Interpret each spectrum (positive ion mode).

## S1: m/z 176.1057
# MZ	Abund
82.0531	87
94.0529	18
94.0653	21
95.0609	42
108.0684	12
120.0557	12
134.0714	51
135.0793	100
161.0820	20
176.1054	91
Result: Fragments with one fitting formula: 134.0714 C7H8N3+, 120.0557 C6H6N3+, 94.0653 C6H8N+. No formula scored well. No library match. tR 845 s.

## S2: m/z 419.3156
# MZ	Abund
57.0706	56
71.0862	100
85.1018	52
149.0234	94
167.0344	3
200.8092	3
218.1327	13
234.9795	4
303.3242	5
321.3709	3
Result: C26H43O4+; most likely C26H42O4 as [M+H]+. No structure assigned. tR 846 s.
Peak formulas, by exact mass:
149.0234: C8H5O3+
85.1018: C6H13+
71.0862: C5H11+
57.0706: C4H9+
Structure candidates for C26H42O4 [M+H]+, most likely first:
Diisononyl phthalate, CC(C)CCCCCCOC(=O)c1ccccc1C(=O)OCCCCCCC(C)C, p=30%
Bis(3,5,5-trimethylhexyl) phthalate, CC(CCOC(=O)c1ccccc1C(=O)OCCC(C)CC(C)(C)C)CC(C)(C)C, p=5%
bis(2,4-dimethylheptyl) benzene-1,2-dicarboxylate, CCCC(C)CC(C)COC(=O)c1ccccc1C(=O)OCC(C)CC(C)CCC, p=3%
other, p=62%

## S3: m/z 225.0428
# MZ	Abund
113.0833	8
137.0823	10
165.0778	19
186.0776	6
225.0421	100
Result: Reads as inorganic or metal-containing ion. This scan alone may not settle the call. tR 850 s.

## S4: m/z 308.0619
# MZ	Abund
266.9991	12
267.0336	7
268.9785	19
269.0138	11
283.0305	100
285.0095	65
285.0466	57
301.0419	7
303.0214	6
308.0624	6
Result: Reads as metal adduct ion. tR 852 s.

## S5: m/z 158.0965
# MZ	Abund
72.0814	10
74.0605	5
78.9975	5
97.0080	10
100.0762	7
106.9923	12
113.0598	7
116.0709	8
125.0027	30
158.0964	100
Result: No formula scored well. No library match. tR 854 s.

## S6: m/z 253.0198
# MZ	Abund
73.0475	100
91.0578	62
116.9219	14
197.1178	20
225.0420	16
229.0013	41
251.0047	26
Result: Likely iron adduct ion: FeC7H17O4S+. tR 858 s.

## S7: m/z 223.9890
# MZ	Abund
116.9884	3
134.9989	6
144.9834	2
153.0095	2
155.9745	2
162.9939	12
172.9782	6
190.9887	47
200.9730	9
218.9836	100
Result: Reads as metal adduct ion. tR 863 s.

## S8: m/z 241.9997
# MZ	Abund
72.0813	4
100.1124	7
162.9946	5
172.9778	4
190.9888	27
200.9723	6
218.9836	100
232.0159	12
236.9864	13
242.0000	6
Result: Reads as inorganic or metal-containing ion. tR 863 s.

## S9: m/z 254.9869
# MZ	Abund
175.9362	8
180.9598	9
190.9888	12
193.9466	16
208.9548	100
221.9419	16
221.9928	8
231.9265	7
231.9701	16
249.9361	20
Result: Reads as inorganic or metal-containing ion. tR 864 s.

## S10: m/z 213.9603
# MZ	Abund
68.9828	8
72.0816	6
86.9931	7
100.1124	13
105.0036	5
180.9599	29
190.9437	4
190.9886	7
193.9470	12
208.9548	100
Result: Reads as inorganic or metal-containing ion. tR 864 s.

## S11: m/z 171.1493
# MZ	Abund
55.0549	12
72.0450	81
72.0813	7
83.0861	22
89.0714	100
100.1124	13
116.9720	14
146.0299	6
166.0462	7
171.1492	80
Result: C9H19N2O+; most likely C9H18N2O as [M+H]+. No structure assigned. tR 864 s.
Peak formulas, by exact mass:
171.1492: C9H19N2O+ precursor
100.1124: C6H14N+
89.0714: C3H9N2O+
83.0861: C6H11+
72.0813: C4H10N+
72.0450: C3H6NO+
55.0549: C4H7+
Structure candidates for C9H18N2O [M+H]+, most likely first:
3-Cyclohexyl-1,1-dimethylurea, CN(C)C(=O)NC1CCCCC1, p=14%
other, p=86%

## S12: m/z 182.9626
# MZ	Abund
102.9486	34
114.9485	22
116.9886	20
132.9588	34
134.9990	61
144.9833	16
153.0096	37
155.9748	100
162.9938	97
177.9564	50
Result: Reads as inorganic or metal-containing ion. tR 865 s.

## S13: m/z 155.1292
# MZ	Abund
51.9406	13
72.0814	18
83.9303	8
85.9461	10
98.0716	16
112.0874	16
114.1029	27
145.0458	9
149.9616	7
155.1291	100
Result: Ion formula C7H15N4+; adduct and structure open. tR 866 s.

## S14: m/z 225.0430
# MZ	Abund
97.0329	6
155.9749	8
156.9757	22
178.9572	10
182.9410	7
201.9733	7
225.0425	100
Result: Reads as inorganic or metal-containing ion. tR 871 s.

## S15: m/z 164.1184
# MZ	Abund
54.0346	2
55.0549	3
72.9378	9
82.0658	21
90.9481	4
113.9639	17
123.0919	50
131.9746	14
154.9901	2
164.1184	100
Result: Ion formula C9H14N3+; adduct and structure open. This scan alone may not settle the call. tR 873 s.
Peak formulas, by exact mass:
164.1184: C9H14N3+ precursor
123.0919: C7H11N2+
82.0658: C5H8N+
55.0549: C4H7+
54.0346: C3H4N+

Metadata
Source given for the study: environmental samples
MS platform: Q Exactive HF
Preparation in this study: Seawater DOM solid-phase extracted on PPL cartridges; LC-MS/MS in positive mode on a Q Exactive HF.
Setting: incubation experiment E3
Method: LC-MS/MS positive mode, Q Exactive HF
Extract: PPL solid-phase extraction
Material: seawater dissolved organic matter
Dataset: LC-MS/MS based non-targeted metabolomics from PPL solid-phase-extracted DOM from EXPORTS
Keywords: DOM, LC-MS/MS
